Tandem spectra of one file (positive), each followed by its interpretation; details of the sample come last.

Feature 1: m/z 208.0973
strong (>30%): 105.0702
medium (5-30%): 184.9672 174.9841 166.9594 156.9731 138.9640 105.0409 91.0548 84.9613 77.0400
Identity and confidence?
Composition C11H14NO3+; not identified further. A better scan would help confirm this. Elutes at 236 s.
Assigned peaks: 105.0702 C8H9+ | 91.0548 C7H7+

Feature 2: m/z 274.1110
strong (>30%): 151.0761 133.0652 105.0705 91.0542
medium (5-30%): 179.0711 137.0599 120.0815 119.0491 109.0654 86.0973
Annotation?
Tentative formulas, best first: C12H20NO4S+, score 0.77. Top candidate: [M+H]+ of C12H19NO4S. If C12H20NO4S+: fragment formulas: 179.0711 C10H11O3+, 151.0761 C9H11O2+, 137.0599 C8H9O2+, 133.0652 C9H9O+, 120.0815 C8H10N+, 119.0491 C8H7O+, 109.0654 C7H9O+, 105.0705 C8H9+, 91.0542 C7H7+, 86.0973 C5H12N+. Elutes at 206 s.

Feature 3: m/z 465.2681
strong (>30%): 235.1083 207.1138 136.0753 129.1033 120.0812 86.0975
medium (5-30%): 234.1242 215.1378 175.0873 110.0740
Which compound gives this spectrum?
Low-mass fragments fit 120.0812 C8H10N+. Often a marker: 120.0812 (phenylalanine immonium); isomers are possible. Elutes at 231 s.

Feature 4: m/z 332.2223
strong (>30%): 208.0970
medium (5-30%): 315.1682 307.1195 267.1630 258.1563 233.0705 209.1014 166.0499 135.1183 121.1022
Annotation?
Tentative composition C20H30NO3+. This ion alone may not settle the call. Elutes at 395 s.
Assigned peaks: 208.0970 C11H14NO3+ | 166.0499 C8H8NO3+ | 121.1022 C9H13+

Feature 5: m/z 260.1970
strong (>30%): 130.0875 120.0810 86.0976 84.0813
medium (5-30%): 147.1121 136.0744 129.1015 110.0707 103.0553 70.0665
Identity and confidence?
Ion C12H26N3O3+, likely [M+H]+ of C12H25N3O3; structure open. Likely class: Carboxylic acids and derivatives. Elutes at 178 s.
Assigned peaks: 147.1121 C6H15N2O2+ | 129.1015 C6H13N2O+ | 120.0810 C8H10N+ | 110.0707 C5H8N3+ | 103.0553 C8H7+ | 84.0813 C5H10N+

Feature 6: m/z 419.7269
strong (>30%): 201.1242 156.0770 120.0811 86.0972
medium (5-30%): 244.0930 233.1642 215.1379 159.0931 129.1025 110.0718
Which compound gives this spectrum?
Low-mass fragments fit 156.0770 C6H10N3O2+, 129.1025 C6H13N2O+, 120.0811 C8H10N+, 86.0972 C5H12N+. Often a marker: 120.0811 (phenylalanine immonium), 86.0972 (leucine or isoleucine immonium); isomers are possible. Elutes at 232 s.

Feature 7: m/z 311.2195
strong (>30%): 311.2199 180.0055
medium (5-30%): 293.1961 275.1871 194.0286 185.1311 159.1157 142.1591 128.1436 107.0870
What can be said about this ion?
Composition C16H32NaO4+; not identified further. This ion alone may not settle the call. Elutes at 316 s.

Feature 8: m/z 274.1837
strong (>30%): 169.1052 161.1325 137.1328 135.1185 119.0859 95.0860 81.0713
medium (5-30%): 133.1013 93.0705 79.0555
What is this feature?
Tentative composition C14H28NO2S+. Elutes at 312 s.
Assigned peaks: 169.1052 C10H17S+ | 161.1325 C12H17+ | 137.1328 C10H17+ | 133.1013 C10H13+ | 119.0859 C9H11+ | 95.0860 C7H11+ | 93.0705 C7H9+

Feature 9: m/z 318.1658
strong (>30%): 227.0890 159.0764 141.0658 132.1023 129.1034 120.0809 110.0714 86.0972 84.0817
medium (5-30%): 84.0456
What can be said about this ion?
Ion C13H24N3O6+, likely [M+H]+ of C13H23N3O6; structure open. Elutes at 182 s.
Assigned peaks: 159.0764 C6H11N2O3+ | 141.0658 C6H9N2O2+ | 132.1023 C6H14NO2+ | 129.1034 C6H13N2O+ | 120.0809 C8H10N+ | 110.0714 C5H8N3+ | 86.0972 C5H12N+ | 84.0817 C5H10N+

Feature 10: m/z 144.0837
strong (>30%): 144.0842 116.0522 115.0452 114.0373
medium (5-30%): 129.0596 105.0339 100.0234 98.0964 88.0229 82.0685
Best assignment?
Tentative composition C7H14NS+. A better scan would help confirm this. Elutes at 194 s.
Assigned peaks: 144.0842 precursor | 116.0522 C5H10NS+ loss of C2H4 | 114.0373 C5H8NS+ loss of C2H6 | 98.0964 C6H12N+ loss of CH2S
Possible structures for C7H13NS [M+H]+ (probability): 21% 3-ethyl-4,5-dimethyl-2H-1,3-thiazole, CCN1CSC(C)=C1C | 8% 2-sec-Butyl-4,5-dihydrothiazole, CCC(C)C1=NCCS1 | 71% not listed

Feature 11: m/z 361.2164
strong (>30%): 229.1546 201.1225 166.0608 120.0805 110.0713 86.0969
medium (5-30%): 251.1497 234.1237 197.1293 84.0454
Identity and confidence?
Ion C16H30N3O6+, likely [M+H]+ of C16H29N3O6; structure open. The selected precursor is its M+1 isotope peak. Elutes at 230 s.

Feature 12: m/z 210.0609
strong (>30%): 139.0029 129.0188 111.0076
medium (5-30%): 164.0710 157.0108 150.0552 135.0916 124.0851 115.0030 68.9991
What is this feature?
[M+NH4]+ of C6H8O7, probably Citric acid, O=C(O)CC(O)(CC(=O)O)C(=O)O. Elutes at 27 s.
Assigned peaks: 129.0188 C5H5O4+ loss of CH7NO3 | 115.0030 C4H3O4+ loss of C2H9NO3 | 111.0076 C5H3O3+ loss of CH9NO4
Possible structures for C6H8O7 [M+NH4]+ (probability): 75% Citric acid, O=C(O)CC(O)(CC(=O)O)C(=O)O | 25% not listed

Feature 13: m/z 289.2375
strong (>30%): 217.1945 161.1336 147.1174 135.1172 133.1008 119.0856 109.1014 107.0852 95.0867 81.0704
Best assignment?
Composition C16H33O4+; not identified further. Elutes at 317 s.
Assigned peaks: 217.1945 C16H25+ loss of H8O4 | 147.1174 C11H15+ | 135.1172 C10H15+ | 133.1008 C10H13+ | 119.0856 C9H11+ | 109.1014 C8H13+ | 107.0852 C8H11+ | 81.0704 C6H9+

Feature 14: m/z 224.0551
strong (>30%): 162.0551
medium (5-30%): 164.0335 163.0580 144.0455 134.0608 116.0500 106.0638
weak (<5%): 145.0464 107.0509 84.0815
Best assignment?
Tentative formulas, best first: C10H10NO5+, score 0.75. Top candidate: [M+H]+ of C10H9NO5. If C10H10NO5+: fragments: 164.0335 C8H6NO3+, 162.0551 C9H8NO2+, 144.0455 C9H6NO+, 134.0608 C8H8NO+, 116.0500 C8H6N+. Mass differences fit C2H4O2 to 164.0335. Elutes at 66 s.

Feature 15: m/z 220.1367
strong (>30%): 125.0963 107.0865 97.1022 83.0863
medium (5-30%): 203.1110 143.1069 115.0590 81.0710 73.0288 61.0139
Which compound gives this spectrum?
Tentative composition C10H22NO2S+. The call may need more than this one scan. Elutes at 249 s.
Assigned peaks: 203.1110 C10H19O2S+ loss of NH3 | 143.1069 C8H15O2+ loss of C2H7NS | 125.0963 C8H13O+ loss of C2H9NOS | 107.0865 C8H11+ | 97.1022 C7H13+ | 83.0863 C6H11+ | 81.0710 C6H9+ | 73.0288 C3H5O2+

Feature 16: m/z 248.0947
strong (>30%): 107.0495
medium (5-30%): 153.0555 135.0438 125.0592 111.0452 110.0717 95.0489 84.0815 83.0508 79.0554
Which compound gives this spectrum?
Tentative composition C10H18NO4S+. A better scan would help confirm this. Elutes at 180 s.
Assigned peaks: 153.0555 C8H9O3+ loss of C2H9NOS | 135.0438 C8H7O2+ | 125.0592 C7H9O2+ | 107.0495 C7H7O+ | 95.0489 C6H7O+

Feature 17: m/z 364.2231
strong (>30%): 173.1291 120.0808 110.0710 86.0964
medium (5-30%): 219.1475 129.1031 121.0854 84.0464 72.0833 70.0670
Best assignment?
Ion C19H30N3O4+, likely [M+H]+ of C19H29N3O4; structure open. A better scan would help confirm this. Elutes at 231 s.
Assigned peaks: 173.1291 C8H17N2O2+ | 129.1031 C6H13N2O+ | 120.0808 C8H10N+ | 110.0710 C5H8N3+ | 86.0964 C5H12N+
Possible structures for C19H29N3O4 [M+H]+ (probability): 24% Val-Val-Phe, CC(C)C(N)C(=O)NC(C(=O)NC(Cc1ccccc1)C(=O)O)C(C)C | 76% not listed

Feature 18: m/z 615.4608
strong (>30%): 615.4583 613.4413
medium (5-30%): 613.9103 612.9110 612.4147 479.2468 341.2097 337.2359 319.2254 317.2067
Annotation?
Tentative composition C36H64NaO6+. Elutes at 525 s.

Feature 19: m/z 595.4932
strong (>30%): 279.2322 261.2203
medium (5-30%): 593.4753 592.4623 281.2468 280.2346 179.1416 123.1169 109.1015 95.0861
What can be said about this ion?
Ion C36H67O6+, likely [M+H]+ of C36H66O6; structure open. This ion alone may not settle the call. Elutes at 534 s.
Assigned peaks: 281.2468 C18H33O2+ | 279.2322 C18H31O2+ | 123.1169 C9H15+ | 109.1015 C8H13+ | 95.0861 C7H11+

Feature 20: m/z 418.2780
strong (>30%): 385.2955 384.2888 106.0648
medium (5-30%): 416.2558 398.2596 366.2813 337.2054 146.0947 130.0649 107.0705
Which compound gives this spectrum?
Low-mass fragments fit 130.0649 C9H8N+, 106.0648 C7H8N+. Elutes at 510 s.

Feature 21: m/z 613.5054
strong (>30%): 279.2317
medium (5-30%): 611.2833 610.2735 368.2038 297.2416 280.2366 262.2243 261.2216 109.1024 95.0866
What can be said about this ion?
No annotation. Elutes at 497 s.

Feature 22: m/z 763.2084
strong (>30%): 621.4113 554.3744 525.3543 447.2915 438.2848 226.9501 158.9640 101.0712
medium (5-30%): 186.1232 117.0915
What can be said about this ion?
Low-mass fragments fit 117.0915 C6H13O2+, 101.0712 C4H9N2O+. Elutes at 701 s.

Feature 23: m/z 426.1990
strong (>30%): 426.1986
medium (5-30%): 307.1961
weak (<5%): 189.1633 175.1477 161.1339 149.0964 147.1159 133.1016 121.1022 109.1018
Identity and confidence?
Low-mass fragments fit 149.0964 C10H13O+, 133.1016 C10H13+, 109.1018 C8H13+. Elutes at 420 s.

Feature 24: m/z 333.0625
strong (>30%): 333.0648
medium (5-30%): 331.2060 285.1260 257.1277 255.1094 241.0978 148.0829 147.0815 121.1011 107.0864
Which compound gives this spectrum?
Composition C12H14N4NaO4S+; not identified further. This ion alone may not settle the call. Elutes at 269 s.

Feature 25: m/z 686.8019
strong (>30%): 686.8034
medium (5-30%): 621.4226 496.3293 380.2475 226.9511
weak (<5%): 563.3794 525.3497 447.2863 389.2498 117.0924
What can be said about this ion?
Reads as inorganic or metal-containing ion. A better scan would help confirm this. Elutes at 721 s.

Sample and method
Sample origin: Mus musculus
Acquired on: maXis
Preparation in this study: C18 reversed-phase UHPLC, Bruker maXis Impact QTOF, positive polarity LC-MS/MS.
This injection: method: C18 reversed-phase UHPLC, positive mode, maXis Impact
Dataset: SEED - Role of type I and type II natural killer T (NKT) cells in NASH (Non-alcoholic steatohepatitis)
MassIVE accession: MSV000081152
